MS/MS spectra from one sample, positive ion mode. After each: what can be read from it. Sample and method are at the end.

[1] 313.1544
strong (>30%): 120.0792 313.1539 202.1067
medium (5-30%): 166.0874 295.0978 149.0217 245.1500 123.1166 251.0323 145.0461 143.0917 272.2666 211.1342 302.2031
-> Tentatively Phe-Phe, NC(Cc1ccccc1)C(=O)NC(Cc1ccccc1)C(=O)O or a related isomer (C18H20N2O3, [M+H]+). Class: Carboxylic acids and derivatives. Confidence 0.57. Retention 759 s.
Assigned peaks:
  m/z 313.1539 precursor
  m/z 166.0874 C9H12NO2+
  m/z 123.1166 C9H15+
Candidates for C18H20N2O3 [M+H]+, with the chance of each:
  Phe-Phe, NC(Cc1ccccc1)C(=O)NC(Cc1ccccc1)C(=O)O: 0.57
  Cc1ccc(NC(=O)NC(Cc2ccccc2)C(=O)O)cc1C: 0.05
  not listed: 0.38

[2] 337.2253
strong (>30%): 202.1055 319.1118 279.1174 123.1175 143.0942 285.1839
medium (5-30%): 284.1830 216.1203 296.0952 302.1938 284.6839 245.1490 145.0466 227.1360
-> Small ions: 123.1175 C9H15+. No formula scored well. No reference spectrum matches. Retention 760 s.

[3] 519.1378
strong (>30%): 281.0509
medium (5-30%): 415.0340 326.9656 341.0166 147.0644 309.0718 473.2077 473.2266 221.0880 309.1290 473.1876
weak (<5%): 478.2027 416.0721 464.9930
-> Likely siloxane background ion. Confidence 0.95. Retention 760 s.

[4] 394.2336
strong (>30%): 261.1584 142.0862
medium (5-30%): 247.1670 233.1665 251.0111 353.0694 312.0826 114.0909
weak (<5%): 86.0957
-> C20H32N3O5+; most likely C20H31N3O5 as [M+H]+. No structure assigned. Class: Carboxylic acids and derivatives. Confidence 0.83. Retention 761 s.
Assigned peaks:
  m/z 247.1670 C11H23N2O4+
  m/z 233.1665 C14H21N2O+
  m/z 142.0862 C7H12NO2+
  m/z 114.0909 C6H12NO+
  m/z 86.0957 C5H12N+

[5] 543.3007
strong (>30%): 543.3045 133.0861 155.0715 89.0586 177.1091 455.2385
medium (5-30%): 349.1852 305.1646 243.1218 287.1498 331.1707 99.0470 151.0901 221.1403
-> Small ions: 155.0715 C8H11O3+. No formula scored well. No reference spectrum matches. Retention 761 s.

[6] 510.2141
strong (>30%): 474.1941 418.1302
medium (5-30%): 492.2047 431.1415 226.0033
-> Best ion formula, uncertain: C28H32NO8+. Confidence 0.57. Retention 762 s.
Assigned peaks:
  m/z 492.2047 C28H30NO7+ (H2O lost)
  m/z 474.1941 C28H28NO6+ (2 H2O lost)

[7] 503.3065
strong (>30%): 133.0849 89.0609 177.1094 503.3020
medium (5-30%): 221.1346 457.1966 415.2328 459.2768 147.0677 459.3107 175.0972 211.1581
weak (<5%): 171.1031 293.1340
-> Ion formula C22H47O12+; adduct and structure open. A better scan would help confirm this. Retention 767 s.

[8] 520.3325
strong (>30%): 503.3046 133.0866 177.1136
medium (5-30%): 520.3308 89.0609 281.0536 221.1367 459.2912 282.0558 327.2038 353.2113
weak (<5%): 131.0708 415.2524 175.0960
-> [M+NH4]+ of C22H46O12, probably undecaethylene glycol, OCCOCCOCCOCCOCCOCCOCCOCCOCCOCCOCCO. Class: Organooxygen compounds. Confidence 0.82. Retention 767 s.
Assigned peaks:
  m/z 520.3308 precursor
  m/z 503.3046 C22H47O12+ (NH3 lost)
  m/z 415.2524 C18H39O10+ (piece *OCCOCCOCCOCCOCCOCCOCCOCCOCCO)
  m/z 327.2038 C14H31O8+ (piece *OCCOCCOCCOCCOCCOCCOCCO)
  m/z 177.1136 C8H17O4+ (piece *CCOCCOCCOCCO)
  m/z 175.0960 C8H15O4+
  m/z 133.0866 C6H13O3+ (piece *CCOCCOCCO)
  m/z 131.0708 C6H11O3+
  m/z 89.0609 C4H9O2+ (piece *CCOCCO)
Candidates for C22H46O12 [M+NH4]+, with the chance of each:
  undecaethylene glycol, OCCOCCOCCOCCOCCOCCOCCOCCOCCOCCOCCO: 0.82
  not listed: 0.18

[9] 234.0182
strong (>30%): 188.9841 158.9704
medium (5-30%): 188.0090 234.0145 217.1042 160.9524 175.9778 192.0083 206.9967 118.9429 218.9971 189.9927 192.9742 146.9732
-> Likely inorganic or metal-containing ion. Confidence 0.80. Retention 771 s.

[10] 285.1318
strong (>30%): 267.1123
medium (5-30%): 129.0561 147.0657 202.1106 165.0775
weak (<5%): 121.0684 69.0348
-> Best ion formula, uncertain: C14H21O6+. A better scan would help confirm this. Some main peaks are unassigned, so the spectrum may be mixed. Retention 771 s.

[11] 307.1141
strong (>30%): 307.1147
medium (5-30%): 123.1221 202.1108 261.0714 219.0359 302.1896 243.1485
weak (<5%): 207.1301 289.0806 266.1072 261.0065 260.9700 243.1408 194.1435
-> Best ion formula, uncertain: C14H20NaO6+. Another ion of the same compound would help confirm this. Retention 772 s.

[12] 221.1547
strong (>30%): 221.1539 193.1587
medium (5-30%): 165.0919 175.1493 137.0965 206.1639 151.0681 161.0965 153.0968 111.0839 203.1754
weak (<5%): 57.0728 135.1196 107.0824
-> C14H21O2+; most likely C14H20O2 as [M+H]+. No structure assigned. A better scan would help confirm this. Confidence 0.81. Retention 774 s.
Assigned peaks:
  m/z 221.1539 precursor
  m/z 193.1587 C13H21O+ (CO lost)
  m/z 175.1493 C13H19+ (CH2O2 lost)
  m/z 165.0919 C10H13O2+ (C4H8 lost)
  m/z 161.0965 C11H13O+ (C3H8O lost)
  m/z 137.0965 C9H13O+ (C5H8O lost)
Candidates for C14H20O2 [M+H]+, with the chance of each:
  2,6-Di-tert-butyl-1,4-benzoquinone, CC(C)(C)C1=CC(=O)C=C(C(C)(C)C)C1=O: 0.24
  3,5-Di-tert-butyl-o-benzoquinone, CC(C)(C)C1=CC(=O)C(=O)C(C(C)(C)C)=C1: 0.08
  CC(C)(C)C1=CC(=O)C(C(C)(C)C)=CC1=O: 0.05
  not listed: 0.63

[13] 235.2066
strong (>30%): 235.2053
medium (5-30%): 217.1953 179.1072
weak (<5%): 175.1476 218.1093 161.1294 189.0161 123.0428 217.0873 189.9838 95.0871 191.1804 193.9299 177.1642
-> C16H27O+; most likely C16H26O as [M+H]+. No structure assigned. Confidence 0.78. Retention 774 s.
Assigned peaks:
  m/z 235.2053 precursor
  m/z 217.1953 C16H25+ (H2O lost)
  m/z 191.1804 C14H23+ (C2H4O lost)
  m/z 177.1642 C13H21+ (C3H6O lost)
  m/z 175.1476 C13H19+ (C3H8O lost)
Candidates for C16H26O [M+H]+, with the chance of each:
  CCCC1OC2CCCCC2C2=CCCCC21: 0.09
  2-butyl-3-prop-2-enyl-1-oxaspiro[4.5]dec-3-ene, C=CCC1=CC2(CCCCC2)OC1CCCC: 0.08
  CC(C)C1OC2CCCCC2C2=CCCCC21: 0.07
  not listed: 0.76

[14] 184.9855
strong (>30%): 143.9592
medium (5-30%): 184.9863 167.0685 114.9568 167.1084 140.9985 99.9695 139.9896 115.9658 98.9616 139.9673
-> Likely inorganic or metal-containing ion. Confidence 0.80. Retention 775 s.

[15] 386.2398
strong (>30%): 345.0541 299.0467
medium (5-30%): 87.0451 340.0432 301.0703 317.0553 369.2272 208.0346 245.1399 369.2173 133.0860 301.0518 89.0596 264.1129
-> Best ion formula, uncertain: C16H36NO9+. This spectrum alone may not be enough to confirm it. Some main peaks are unassigned, so the spectrum may be mixed. Retention 776 s.

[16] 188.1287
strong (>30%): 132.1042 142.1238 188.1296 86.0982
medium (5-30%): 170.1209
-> Ion formula C9H18NO3+; adduct and structure open. A better scan would help confirm this. Retention 776 s.

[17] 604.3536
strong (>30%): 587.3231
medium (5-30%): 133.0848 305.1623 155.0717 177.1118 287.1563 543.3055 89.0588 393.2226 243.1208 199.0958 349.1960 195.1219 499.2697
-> Best ion formula, uncertain: C26H54NO14+. Another ion of the same compound would help confirm this. Retention 777 s.

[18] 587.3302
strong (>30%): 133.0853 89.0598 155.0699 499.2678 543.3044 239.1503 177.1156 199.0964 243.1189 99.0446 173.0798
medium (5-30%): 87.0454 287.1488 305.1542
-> Best ion formula, uncertain: C26H51O14+. Confidence 0.73. Retention 780 s.
Assigned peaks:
  m/z 543.3044 C24H47O13+ (C2H4O lost)
  m/z 305.1542 C21H21O2+
  m/z 287.1488 C14H23O6+
  m/z 243.1189 C19H15+
  m/z 239.1503 C10H23O6+
  m/z 199.0964 C10H15O4+
  m/z 155.0699 C8H11O3+
  m/z 133.0853 C6H13O3+
  m/z 99.0446 C5H7O2+
  m/z 89.0598 C4H9O2+
  m/z 87.0454 C4H7O2+

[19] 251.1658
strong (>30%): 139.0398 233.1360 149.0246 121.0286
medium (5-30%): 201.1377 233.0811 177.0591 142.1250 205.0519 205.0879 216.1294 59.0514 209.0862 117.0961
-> Tentatively Octylparaben, CCCCCCCCOC(=O)c1ccc(O)cc1 or a related isomer (C15H22O3, [M+H]+). Retention 781 s.

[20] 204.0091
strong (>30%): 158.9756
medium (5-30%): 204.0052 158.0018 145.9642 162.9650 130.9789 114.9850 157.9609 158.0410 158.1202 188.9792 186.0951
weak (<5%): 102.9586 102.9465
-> Likely inorganic or metal-containing ion. Confidence 0.80. Retention 783 s.

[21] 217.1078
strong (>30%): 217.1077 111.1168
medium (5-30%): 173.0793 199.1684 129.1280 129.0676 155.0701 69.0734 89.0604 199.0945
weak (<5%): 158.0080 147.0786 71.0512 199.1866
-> Best ion formula, uncertain: C10H17O5+. This spectrum alone may not be enough to confirm it. Confidence 0.78. Retention 783 s.
Assigned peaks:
  m/z 217.1077 precursor
  m/z 155.0701 C8H11O3+ (C2H6O2 lost)
  m/z 129.1280 C8H17O+ (C2O4 lost)
  m/z 111.1168 C8H15+
  m/z 89.0604 C4H9O2+
Candidates, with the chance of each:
  Lactone G (AA-DEG), O=C1CCCCC(=O)OCCOCCO1 as [M+H]+: 0.23
  bis(2-hydroxyethyl) hexanedioate, O=C(CCCCC(=O)OCCO)OCCO as [M+H-H2O]+: 0.07
  6-[2-(2-hydroxyethoxy)ethoxy]-6-oxohexanoic acid, O=C(O)CCCCC(=O)OCCOCCO as [M+H-H2O]+: 0.03
  not listed: 0.67

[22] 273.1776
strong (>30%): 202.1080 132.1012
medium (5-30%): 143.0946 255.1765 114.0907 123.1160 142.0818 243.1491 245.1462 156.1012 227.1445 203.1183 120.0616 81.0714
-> Neutral losses: C2H4 to 245.1462. No formula scored well. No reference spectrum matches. Retention 783 s.

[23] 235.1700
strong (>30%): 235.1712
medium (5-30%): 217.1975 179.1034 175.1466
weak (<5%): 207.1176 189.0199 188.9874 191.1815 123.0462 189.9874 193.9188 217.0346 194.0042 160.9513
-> C15H23O2+; most likely C15H22O2 as [M+H]+. No structure assigned. Retention 784 s.

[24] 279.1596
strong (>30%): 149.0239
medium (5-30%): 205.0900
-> Tentatively Dibutyl phthalate, CCCCOC(=O)c1ccccc1C(=O)OCCCC or a related isomer (C16H22O4, [M+H]+). Class: Benzene and substituted derivatives. Confidence 0.53. Retention 784 s.
Assigned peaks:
  m/z 149.0239 C8H5O3+
Candidates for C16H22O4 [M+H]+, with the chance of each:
  Dibutyl phthalate, CCCCOC(=O)c1ccccc1C(=O)OCCCC: 0.53
  Octyl hydrogen phthalate, CCCCCCCCOC(=O)c1ccccc1C(=O)O: 0.05
  Butyl isobutyl phthalate, CCCCOC(=O)c1ccccc1C(=O)OCC(C)C: 0.05
  Diisobutyl phthalate, CC(C)COC(=O)c1ccccc1C(=O)OCC(C)C: 0.03
  not listed: 0.34

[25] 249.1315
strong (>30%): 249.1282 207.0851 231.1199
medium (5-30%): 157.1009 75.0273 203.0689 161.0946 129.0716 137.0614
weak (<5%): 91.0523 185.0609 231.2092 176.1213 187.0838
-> Neutral losses: H2O to 231.1199, C3H6 to 207.0851. Formula candidates: C15H21OS+ (score 0.88, explains 47%). If C15H21OS+: peaks explained: 231.1199 C15H19S+, 207.0851 C12H15OS+, 157.1009 C12H13+, 75.0273 C3H7S+. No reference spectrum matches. Retention 785 s.

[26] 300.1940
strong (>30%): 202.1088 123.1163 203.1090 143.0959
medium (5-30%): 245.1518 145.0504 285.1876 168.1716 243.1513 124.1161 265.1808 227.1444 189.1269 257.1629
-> No formula scored well. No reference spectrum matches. Retention 786 s.

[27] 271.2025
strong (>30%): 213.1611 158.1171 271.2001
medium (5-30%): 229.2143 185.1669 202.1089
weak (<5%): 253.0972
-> Formula candidates: C14H27N2O3+ (score 0.39, explains 42%). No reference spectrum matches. Retention 787 s.

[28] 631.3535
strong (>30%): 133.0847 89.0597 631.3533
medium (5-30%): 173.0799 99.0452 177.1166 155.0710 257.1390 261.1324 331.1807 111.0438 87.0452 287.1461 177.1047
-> Best ion formula, uncertain: C28H55O15+. Another ion of the same compound would help confirm this. Retention 792 s.

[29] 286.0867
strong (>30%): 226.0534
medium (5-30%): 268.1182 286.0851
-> Formula candidates: C11H16N3O4S+ (score 0.41, explains 70%). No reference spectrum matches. Retention 792 s.

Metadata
Sample origin: Aspergillus sydowii
MS platform: TripleTOF 5600
Study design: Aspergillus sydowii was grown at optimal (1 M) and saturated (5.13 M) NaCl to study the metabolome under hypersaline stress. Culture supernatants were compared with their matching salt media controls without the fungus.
Sample: time: 4 days; treatment: 5.13 M NaCl; material: culture supernatant; strain: EXF-12860; method: TripleTOF 5600+ positive, Phenyl-Hexyl nanoLC
Title: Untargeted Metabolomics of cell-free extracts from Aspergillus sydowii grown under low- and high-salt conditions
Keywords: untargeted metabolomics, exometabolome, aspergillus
